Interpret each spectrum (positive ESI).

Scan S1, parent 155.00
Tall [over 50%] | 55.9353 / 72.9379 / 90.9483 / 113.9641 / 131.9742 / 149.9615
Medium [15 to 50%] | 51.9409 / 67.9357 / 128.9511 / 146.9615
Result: Likely inorganic or metal-containing ion. Elutes at 15 s.

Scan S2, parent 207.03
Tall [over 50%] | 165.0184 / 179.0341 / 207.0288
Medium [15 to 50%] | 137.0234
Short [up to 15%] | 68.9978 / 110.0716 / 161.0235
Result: Likely metal adduct ion. Elutes at 17 s.

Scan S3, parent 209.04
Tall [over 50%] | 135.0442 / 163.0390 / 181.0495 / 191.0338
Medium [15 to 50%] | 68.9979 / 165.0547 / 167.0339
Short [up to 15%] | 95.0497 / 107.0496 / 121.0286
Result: By mass alone: 107.0496 C7H7O+, 95.0497 C6H7O+. No formula scored well. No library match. Elutes at 25 s.

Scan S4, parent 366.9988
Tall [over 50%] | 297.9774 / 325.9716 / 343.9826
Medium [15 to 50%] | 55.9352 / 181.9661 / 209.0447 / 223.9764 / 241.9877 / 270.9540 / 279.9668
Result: Likely inorganic or metal-containing ion. Elutes at 28 s.

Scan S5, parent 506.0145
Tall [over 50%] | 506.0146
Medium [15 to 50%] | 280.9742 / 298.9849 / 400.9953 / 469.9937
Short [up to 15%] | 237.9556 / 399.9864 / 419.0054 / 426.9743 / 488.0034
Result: Likely inorganic or metal-containing ion. Elutes at 29 s.

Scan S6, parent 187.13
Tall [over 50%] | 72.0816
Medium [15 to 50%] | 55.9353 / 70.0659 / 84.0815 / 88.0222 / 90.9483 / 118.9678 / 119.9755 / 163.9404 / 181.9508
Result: No formula scored well. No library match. Elutes at 31 s.

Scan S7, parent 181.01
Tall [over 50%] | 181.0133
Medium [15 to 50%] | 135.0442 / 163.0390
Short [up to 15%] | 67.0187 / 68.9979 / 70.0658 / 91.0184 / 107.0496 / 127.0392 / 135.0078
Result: No formula scored well. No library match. Elutes at 33 s.

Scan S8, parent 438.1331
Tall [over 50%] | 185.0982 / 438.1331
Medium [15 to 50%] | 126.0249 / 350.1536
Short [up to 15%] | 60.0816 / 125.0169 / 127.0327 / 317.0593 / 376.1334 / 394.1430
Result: No formula scored well. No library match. Elutes at 42 s.

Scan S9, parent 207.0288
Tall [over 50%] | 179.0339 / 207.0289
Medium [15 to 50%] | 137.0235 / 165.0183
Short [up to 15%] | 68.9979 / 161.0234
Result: Likely metal adduct ion. Elutes at 48 s.

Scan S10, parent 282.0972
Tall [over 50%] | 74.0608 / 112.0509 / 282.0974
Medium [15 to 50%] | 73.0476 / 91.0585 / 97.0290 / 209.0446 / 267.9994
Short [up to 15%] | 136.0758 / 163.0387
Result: By mass alone: 136.0758 C8H10NO+, 112.0509 C4H6N3O+, 97.0290 C5H5O2+. No formula scored well. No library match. Elutes at 51 s.

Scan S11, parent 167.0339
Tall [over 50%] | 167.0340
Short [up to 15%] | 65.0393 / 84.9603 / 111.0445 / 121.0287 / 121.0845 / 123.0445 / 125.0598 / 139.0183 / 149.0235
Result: By mass alone: 123.0445 C7H7O2+, 111.0445 C6H7O2+. No formula scored well. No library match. Elutes at 54 s.

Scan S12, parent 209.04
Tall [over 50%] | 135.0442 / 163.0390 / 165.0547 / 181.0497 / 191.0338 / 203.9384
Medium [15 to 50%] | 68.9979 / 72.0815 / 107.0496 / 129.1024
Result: By mass alone: 107.0496 C7H7O+. No formula scored well. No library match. Elutes at 56 s.

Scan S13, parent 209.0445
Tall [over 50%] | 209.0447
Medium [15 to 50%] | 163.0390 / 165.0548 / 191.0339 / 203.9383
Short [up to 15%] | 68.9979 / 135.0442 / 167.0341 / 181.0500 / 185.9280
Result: No formula scored well. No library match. Elutes at 70 s.

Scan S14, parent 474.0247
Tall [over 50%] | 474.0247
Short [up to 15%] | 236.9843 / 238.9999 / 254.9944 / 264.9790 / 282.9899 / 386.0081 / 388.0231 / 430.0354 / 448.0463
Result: Likely iron adduct ion: FeC17H21NO9Cl+. Elutes at 72 s.

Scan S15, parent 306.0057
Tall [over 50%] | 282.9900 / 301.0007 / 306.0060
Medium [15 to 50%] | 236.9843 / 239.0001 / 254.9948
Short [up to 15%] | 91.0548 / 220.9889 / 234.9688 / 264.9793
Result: Likely iron adduct ion: FeC12H12NO5+. Elutes at 73 s.

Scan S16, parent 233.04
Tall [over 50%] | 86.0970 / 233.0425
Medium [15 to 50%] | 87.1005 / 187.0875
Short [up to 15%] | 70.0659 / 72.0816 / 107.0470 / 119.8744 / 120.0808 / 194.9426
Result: No formula scored well. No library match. Elutes at 73 s.

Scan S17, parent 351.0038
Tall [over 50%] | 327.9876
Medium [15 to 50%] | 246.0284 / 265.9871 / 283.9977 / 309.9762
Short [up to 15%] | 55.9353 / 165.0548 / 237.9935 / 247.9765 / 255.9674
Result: Likely inorganic or metal-containing ion. Elutes at 74 s.

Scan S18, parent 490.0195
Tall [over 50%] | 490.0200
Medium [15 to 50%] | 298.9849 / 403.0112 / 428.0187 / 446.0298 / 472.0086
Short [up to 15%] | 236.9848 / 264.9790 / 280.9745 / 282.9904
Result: No formula scored well. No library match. Elutes at 75 s.

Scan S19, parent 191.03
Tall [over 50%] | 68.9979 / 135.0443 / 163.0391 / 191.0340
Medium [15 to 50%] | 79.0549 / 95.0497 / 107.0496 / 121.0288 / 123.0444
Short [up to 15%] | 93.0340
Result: By mass alone: 123.0444 C7H7O2+, 107.0496 C7H7O+. No formula scored well. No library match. Elutes at 76 s.

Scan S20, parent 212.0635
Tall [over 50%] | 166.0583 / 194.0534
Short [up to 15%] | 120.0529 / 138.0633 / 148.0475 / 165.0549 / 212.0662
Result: The ion is C10H11O5+. What was isolated is the M+1 isotope of that ion. Elutes at 76 s.

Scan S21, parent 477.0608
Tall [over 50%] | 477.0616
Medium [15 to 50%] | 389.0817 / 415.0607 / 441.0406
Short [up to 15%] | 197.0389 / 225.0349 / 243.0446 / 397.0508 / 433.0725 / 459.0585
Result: No formula scored well. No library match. Elutes at 79 s.

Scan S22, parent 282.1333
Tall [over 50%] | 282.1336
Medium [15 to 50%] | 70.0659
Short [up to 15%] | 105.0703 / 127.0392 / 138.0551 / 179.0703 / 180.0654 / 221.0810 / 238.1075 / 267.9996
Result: By mass alone: 138.0551 C7H8NO2+, 127.0392 C6H7O3+, 105.0703 C8H9+. No formula scored well. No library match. Elutes at 79 s.

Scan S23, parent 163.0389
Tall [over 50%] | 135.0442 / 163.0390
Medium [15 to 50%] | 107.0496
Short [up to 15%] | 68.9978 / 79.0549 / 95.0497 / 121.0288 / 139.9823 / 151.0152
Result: By mass alone: 107.0496 C7H7O+, 95.0497 C6H7O+. No formula scored well. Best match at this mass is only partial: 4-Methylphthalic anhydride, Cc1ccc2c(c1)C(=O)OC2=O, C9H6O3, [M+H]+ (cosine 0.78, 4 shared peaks). Elutes at 80 s.

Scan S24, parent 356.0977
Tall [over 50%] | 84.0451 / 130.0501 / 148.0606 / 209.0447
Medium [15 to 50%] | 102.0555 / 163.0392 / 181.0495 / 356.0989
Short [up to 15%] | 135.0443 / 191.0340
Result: By mass alone: 148.0606 C5H10NO4+, 130.0501 C5H8NO3+, 102.0555 C4H8NO2+. No formula scored well. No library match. Elutes at 86 s.

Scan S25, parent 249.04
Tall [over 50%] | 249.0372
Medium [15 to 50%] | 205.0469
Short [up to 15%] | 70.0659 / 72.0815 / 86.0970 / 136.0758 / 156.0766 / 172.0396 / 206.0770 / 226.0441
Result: No formula scored well. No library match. Elutes at 87 s.

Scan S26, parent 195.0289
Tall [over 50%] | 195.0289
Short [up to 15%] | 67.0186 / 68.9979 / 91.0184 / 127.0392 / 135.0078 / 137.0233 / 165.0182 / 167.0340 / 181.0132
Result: By mass alone: 165.0182 C8H5O4+, 137.0233 C7H5O3+. No formula scored well. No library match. Elutes at 89 s.

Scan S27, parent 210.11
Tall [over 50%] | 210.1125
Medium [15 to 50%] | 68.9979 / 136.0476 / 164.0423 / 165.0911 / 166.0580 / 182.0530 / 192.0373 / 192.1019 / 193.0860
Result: No formula scored well. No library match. Elutes at 90 s.

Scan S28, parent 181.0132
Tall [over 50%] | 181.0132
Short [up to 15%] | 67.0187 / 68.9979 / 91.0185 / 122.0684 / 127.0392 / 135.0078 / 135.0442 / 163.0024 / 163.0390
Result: No formula scored well. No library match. Elutes at 92 s.

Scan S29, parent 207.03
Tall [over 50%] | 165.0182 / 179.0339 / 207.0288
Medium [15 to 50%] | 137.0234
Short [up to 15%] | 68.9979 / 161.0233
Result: Likely metal adduct ion. Elutes at 93 s.

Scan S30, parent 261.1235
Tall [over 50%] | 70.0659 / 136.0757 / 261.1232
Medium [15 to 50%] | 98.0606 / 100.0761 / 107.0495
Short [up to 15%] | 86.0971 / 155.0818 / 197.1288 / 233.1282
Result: By mass alone: 155.0818 C7H11N2O2+, 136.0757 C8H10NO+, 107.0495 C7H7O+, 100.0761 C5H10NO+, 98.0606 C5H8NO+, 86.0971 C5H12N+. Often a marker: 136.0757 (tyrosine immonium); isomers are possible. No formula scored well. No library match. Elutes at 93 s.

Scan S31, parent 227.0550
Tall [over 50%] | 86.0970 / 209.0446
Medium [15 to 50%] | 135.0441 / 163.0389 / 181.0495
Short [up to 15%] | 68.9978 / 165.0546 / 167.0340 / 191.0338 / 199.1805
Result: No formula scored well. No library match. Elutes at 96 s.

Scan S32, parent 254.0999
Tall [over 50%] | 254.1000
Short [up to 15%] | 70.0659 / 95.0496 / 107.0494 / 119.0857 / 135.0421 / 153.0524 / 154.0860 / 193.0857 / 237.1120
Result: By mass alone: 95.0496 C6H7O+. No formula scored well. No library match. Elutes at 98 s.

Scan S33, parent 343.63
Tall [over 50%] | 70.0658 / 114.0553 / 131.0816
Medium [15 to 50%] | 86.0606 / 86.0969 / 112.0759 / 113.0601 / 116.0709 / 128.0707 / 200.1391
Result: By mass alone: 131.0816 C5H11N2O2+, 128.0707 C6H10NO2+, 116.0709 C5H10NO2+, 114.0553 C5H8NO2+, 113.0601 C6H9O2+, 112.0759 C6H10NO+, 86.0969 C5H12N+, 86.0606 C4H8NO+. Often a marker: 86.0969 (leucine or isoleucine immonium); isomers are possible. No formula scored well. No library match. Elutes at 100 s.

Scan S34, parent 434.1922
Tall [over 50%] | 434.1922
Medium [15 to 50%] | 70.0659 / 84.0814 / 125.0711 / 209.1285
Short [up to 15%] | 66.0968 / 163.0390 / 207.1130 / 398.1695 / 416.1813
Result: By mass alone: 125.0711 C6H9N2O+, 84.0814 C5H10N+. Often a marker: 84.0814 (lysine or pipecolate immonium); isomers are possible. No formula scored well. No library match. Elutes at 102 s.

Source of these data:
Organism or sample type: Penicillium brevicompactum
MS platform: Q Exactive Plus
Preparation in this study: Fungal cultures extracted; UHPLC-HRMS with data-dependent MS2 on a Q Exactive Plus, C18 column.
Method: UHPLC-HRMS ddMS2 C18 Q Exactive Plus
Study: environmental fungi dataset 01
MassIVE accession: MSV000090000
